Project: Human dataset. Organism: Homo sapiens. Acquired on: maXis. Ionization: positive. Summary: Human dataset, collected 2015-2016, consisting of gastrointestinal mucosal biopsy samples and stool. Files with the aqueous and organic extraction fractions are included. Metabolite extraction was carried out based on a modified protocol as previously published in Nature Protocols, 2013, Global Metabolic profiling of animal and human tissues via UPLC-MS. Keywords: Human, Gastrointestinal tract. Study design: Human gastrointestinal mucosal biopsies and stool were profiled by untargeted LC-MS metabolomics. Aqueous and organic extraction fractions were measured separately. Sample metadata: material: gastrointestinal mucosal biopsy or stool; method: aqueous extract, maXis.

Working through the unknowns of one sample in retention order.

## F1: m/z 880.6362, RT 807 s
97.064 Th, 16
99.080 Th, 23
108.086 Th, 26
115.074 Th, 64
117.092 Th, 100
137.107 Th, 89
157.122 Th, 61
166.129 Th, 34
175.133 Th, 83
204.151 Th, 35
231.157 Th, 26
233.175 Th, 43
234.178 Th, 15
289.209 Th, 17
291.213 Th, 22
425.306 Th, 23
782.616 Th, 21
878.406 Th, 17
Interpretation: Small ions: 137.107 C8H13N2+, 117.092 C6H13O2+.

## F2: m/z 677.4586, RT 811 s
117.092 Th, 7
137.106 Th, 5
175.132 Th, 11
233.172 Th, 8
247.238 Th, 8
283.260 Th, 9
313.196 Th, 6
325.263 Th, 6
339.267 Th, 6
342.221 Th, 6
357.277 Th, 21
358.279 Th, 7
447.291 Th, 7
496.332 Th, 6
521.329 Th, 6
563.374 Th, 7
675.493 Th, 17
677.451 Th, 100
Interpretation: No annotation.

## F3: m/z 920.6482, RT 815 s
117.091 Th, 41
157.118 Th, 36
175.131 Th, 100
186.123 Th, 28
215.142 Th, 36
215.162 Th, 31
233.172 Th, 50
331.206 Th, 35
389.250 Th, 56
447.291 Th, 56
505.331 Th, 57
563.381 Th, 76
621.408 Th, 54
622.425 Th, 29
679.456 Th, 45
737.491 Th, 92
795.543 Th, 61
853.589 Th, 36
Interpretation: Small ions: 117.091 C6H13O2+.

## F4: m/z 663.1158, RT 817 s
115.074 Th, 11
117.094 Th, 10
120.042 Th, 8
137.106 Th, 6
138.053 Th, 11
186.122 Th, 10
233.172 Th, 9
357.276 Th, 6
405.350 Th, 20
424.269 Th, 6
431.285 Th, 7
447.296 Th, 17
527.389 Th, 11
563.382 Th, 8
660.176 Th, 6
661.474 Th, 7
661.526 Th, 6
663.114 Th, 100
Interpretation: Small ions: 137.106 C8H13N2+.

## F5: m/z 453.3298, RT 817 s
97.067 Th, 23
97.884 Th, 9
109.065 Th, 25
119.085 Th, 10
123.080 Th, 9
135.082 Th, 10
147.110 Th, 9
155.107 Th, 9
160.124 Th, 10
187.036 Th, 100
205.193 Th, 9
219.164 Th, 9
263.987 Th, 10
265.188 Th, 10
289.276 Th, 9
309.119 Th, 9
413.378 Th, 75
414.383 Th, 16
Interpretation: Small ions: 155.107 C9H15O2+, 119.085 C9H11+, 109.065 C7H9O+.

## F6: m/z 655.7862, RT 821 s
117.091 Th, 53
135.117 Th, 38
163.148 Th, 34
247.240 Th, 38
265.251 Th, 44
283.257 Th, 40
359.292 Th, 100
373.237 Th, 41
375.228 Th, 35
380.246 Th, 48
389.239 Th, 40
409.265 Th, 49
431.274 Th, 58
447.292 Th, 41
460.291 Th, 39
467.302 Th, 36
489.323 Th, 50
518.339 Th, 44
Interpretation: Small ions: 163.148 C12H19+, 135.117 C10H15+.

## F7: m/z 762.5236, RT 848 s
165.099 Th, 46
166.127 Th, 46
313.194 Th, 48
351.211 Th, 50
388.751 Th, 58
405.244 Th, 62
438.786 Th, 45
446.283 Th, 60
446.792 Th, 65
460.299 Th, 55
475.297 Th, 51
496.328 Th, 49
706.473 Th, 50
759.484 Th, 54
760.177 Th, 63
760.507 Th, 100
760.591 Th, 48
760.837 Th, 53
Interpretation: Ion formula probably C40H77NO10P+. This scan alone may not settle the call.

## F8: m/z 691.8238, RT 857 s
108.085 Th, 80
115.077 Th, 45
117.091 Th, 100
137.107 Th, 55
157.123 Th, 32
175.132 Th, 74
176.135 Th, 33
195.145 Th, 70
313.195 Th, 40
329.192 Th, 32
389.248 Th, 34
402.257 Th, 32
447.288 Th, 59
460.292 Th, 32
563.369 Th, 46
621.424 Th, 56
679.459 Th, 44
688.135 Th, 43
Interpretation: Small ions: 157.123 C9H17O2+, 137.107 C8H13N2+, 117.091 C6H13O2+.
